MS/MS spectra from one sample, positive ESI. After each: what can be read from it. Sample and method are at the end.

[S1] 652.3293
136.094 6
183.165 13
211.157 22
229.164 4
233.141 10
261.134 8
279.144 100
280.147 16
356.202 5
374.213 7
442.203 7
Best ion formula, uncertain: C34H46N5O8+. This scan alone may not settle the call. (p = 0.72). Retention 190 s.
Ranked candidates for C34H45N5O8 [M+H]+: CC(C)CC(N)C(=O)N1CCCC1C(=O)NC(Cc1ccc(O)cc1)C(=O)N1CCCC1C(=O)NC(Cc1ccc(O)cc1)C(=O)O, p=15% | CCC(C)C(N)C(=O)N1CCCC1C(=O)NC(Cc1ccc(O)cc1)C(=O)N1CCCC1C(=O)NC(Cc1ccc(O)cc1)C(=O)O (in silico), p=3% | something else, p=82%
Assigned peaks: 211.157 C10H19N4O+

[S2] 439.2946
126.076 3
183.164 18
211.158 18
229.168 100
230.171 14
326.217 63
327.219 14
C22H39N4O5+; most likely C22H38N4O5 as [M+H]+. No structure assigned. This scan alone may not settle the call. (p = 0.88). Retention 178 s.
Ranked candidates for C22H38N4O5 [M+H]+: CC(C)CC(N)C(=O)N1CCCC1C(=O)N1CCCC1C(=O)NC(CC(C)C)C(=O)O, p=10% | CCC(C)C(N)C(=O)N1CCCC1C(=O)N1CCCC1C(=O)NC(CC(C)C)C(=O)O (in silico), p=5% | CCC(C)C(N)C(=O)N1CCCC1C(=O)N1CCCC1C(=O)NC(C(=O)O)C(C)CC (in silico), p=4% | CCC(C)C(NC(=O)C1CCCN1C(=O)C1CCCN1C(=O)C(N)CC(C)C)C(=O)O (in silico), p=3% | something else, p=78%
Assigned peaks: 229.168 C10H21N4O2+ | 326.217 C21H28NO2+

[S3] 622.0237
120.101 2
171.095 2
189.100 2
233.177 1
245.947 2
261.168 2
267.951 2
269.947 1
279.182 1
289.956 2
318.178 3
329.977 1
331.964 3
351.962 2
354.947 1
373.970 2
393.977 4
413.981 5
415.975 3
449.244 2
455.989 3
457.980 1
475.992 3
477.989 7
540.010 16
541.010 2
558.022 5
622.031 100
Reads as inorganic or metal-containing ion. This scan alone may not settle the call. (p = 0.75). Retention 218 s.

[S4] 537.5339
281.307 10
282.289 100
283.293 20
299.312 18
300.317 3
Best ion formula, uncertain: C34H69N2O2+. Retention 702 s.

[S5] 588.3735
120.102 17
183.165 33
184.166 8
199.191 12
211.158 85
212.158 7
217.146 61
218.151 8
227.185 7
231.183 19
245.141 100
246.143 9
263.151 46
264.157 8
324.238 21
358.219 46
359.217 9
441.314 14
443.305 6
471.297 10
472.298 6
C31H50N5O6+; most likely C31H49N5O6 as [M+H]+. No structure assigned. This scan alone may not settle the call. (p = 0.81). Retention 242 s.
Ranked candidates for C31H49N5O6 [M+H]+: CCC(C)C(NC(=O)C(NC(=O)C1CCCN1C(=O)C(N)Cc1ccccc1)C(C)CC)C(=O)NC(C(=O)O)C(C)C, p=11% | CCC(C)C(NC(=O)C1CCCN1C(=O)C(N)Cc1ccccc1)C(=O)NC(CC(C)C)C(=O)NC(C(=O)O)C(C)C, p=3% | something else, p=86%
Assigned peaks: 120.102 C5H14NO2+ | 199.191 C10H23N4+ | 227.185 C11H23N4O+ | 231.183 C10H23N4O2+ | 359.217 C17H31N2O6+ | 471.297 C26H39N4O4+

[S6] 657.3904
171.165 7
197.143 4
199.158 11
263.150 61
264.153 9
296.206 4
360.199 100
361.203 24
[M+H]+ of C34H52N6O7; probably CC(C)C(N)C(=O)NC(C(=O)NC(C(=O)N1CCCC1C(=O)N1CCCC1C(=O)NC(Cc1ccccc1)C(=O)O)C(C)C)C(C)C or a near isomer. (p = 0.76). Retention 215 s.
Ranked candidates for C34H52N6O7 [M+H]+: CC(C)C(N)C(=O)NC(C(=O)NC(C(=O)N1CCCC1C(=O)N1CCCC1C(=O)NC(Cc1ccccc1)C(=O)O)C(C)C)C(C)C, p=76% | something else, p=24%
Assigned peaks: 360.199 C24H26NO2+

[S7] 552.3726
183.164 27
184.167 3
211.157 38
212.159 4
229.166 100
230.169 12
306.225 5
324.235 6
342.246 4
C28H50N5O6+; most likely C28H49N5O6 as [M+H]+. No structure assigned. This scan alone may not settle the call. (p = 0.74). Retention 230 s.
Ranked candidates for C28H49N5O6 [M+H]+: CCC(C)C(N)C(=O)N1CCCC1C(=O)NC(C(=O)N1CCCC1C(=O)NC(C(=O)O)C(C)CC)C(C)CC (in silico), p=11% | CC(C)CC(N)C(=O)N1CCCC1C(=O)NC(CC(C)C)C(=O)N1CCCC1C(=O)NC(CC(C)C)C(=O)O, p=4% | something else, p=85%
Assigned peaks: 211.157 C10H19N4O+ | 229.166 C10H21N4O2+

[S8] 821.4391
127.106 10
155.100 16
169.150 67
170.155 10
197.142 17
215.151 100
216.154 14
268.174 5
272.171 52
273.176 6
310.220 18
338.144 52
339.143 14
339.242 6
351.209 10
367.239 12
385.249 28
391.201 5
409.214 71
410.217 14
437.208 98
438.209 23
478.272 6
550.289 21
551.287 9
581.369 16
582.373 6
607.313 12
C38H61N8O12+; most likely C38H60N8O12 as [M+H]+. No structure assigned. This scan alone may not settle the call. (p = 0.85). Retention 206 s.
Ranked candidates for C38H60N8O12 [M+H]+: CC(C)CC(NC(=O)C(NC(=O)C1CCCN1C(=O)C(CCC(=O)O)NC(=O)C1CCC(=O)N1)C(C)C)C(=O)NCC(=O)N1CCCC1C(=O)NC(C(=O)O)C(C)C (in silico), p=16% | something else, p=84%
Assigned peaks: 197.142 C9H17N4O+ | 215.151 C9H19N4O2+

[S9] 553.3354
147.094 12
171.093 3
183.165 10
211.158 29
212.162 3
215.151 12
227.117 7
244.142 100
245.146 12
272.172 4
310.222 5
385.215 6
C26H45N6O7+; most likely C26H44N6O7 as [M+H]+. No structure assigned. This scan alone may not settle the call. (p = 0.90). Retention 149 s.
Ranked candidates for C26H44N6O7 [M+H]+: CC(C)CC(N)C(=O)N1CCCC1C(=O)NC(C(=O)N1CCCC1C(=O)NC(CCC(N)=O)C(=O)O)C(C)C, p=41% | CCC(C)C(N)C(=O)N1CCCC1C(=O)NC(C(=O)N1CCCC1C(=O)NC(CCC(N)=O)C(=O)O)C(C)C (in silico), p=3% | something else, p=56%
Assigned peaks: 147.094 C9H11N2+ | 215.151 C9H19N4O2+ | 244.142 C9H18N5O3+ | 385.215 C17H29N4O6+

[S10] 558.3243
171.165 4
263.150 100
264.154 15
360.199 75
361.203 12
[M+H]+ of C29H43N5O6; a weak lead is CC(C)C(N)C(=O)NC(C(=O)N1CCCC1C(=O)N1CCCC1C(=O)NC(Cc1ccccc1)C(=O)O)C(C)C or something close to it. This scan alone may not settle the call. (p = 0.59). Retention 190 s.
Ranked candidates for C29H43N5O6 [M+H]+: CC(C)C(N)C(=O)NC(C(=O)N1CCCC1C(=O)N1CCCC1C(=O)NC(Cc1ccccc1)C(=O)O)C(C)C, p=59% | something else, p=41%

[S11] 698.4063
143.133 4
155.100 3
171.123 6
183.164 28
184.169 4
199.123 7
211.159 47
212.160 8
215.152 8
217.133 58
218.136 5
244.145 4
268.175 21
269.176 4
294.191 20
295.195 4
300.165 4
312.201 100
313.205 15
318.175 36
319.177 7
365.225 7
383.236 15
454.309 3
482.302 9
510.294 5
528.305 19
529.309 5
C32H56N7O10+; most likely C32H55N7O10 as [M+H]+. No structure assigned. This scan alone may not settle the call. (p = 0.88). Retention 151 s.
Assigned peaks: 199.123 C13H15N2+ | 215.152 C9H19N4O2+

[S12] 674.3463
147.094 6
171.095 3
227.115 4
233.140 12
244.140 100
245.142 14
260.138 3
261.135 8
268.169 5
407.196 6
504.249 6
C32H48N7O9+; most likely C32H47N7O9 as [M+H]+. No structure assigned. This scan alone may not settle the call. (p = 0.71). Retention 145 s.
Ranked candidates for C32H47N7O9 [M+H]+: CC(N)C(=O)NC(C(=O)N1CCCC1C(=O)NC(Cc1ccc(O)cc1)C(=O)N1CCCC1C(=O)NC(CCC(N)=O)C(=O)O)C(C)C, p=29% | something else, p=71%
Assigned peaks: 147.094 C9H11N2+

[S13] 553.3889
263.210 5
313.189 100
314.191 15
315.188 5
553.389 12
Best ion formula, uncertain: C30H58NaO5S+. This scan alone may not settle the call. Much of the strong signal is not assigned to this ion. Retention 685 s.

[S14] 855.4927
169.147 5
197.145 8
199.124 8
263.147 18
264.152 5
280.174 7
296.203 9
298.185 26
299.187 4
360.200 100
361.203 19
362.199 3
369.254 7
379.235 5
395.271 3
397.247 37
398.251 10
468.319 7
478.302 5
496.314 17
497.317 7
C43H67N8O10+; most likely C43H66N8O10 as [M+H]+. No structure assigned. (p = 0.71). Retention 232 s.
Ranked candidates for C43H66N8O10 [M+H]+: CC(C)C(NC(=O)C(NC(=O)C1CCCN1C(=O)C(N)C(C)O)C(C)C)C(=O)NC(C(=O)N1CCCC1C(=O)N1CCCC1C(=O)NC(Cc1ccccc1)C(=O)O)C(C)C, p=16% | something else, p=84%
Assigned peaks: 199.124 C13H15N2+

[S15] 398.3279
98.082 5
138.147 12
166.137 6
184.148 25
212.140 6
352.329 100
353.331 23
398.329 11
Best ion formula, uncertain: C23H44NO4+. This scan alone may not settle the call. Much of the strong signal is not assigned to this ion. Retention 436 s.

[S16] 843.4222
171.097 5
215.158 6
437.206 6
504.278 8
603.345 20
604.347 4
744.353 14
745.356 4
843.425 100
C38H60N8NaO12+; most likely C38H60N8O12 as [M+Na]+. No structure assigned. Another ion of the same compound would help confirm this. (p = 0.84). Retention 209 s.
Assigned peaks: 215.158 C14H19N2+ | 843.425 C38H60N8NaO12+ (precursor)

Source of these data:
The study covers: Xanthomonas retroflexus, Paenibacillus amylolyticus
MS platform: microTOF LC
Preparation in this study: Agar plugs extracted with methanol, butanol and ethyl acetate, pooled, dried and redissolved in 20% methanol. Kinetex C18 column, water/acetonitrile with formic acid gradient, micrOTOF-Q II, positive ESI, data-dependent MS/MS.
Study design: Two co-isolated soil bacteria, Xanthomonas retroflexus and Paenibacillus amylolyticus, were spotted on agar alone or side by side. Agar plugs across the colonies and the interaction zone were extracted and analysed by LC-MS/MS metabolomics at 24 and 48 hours to see how the interaction changes the local chemistry.
Extract: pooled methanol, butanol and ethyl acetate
Medium: 50% tryptic soy agar
Time: 48 h
Study: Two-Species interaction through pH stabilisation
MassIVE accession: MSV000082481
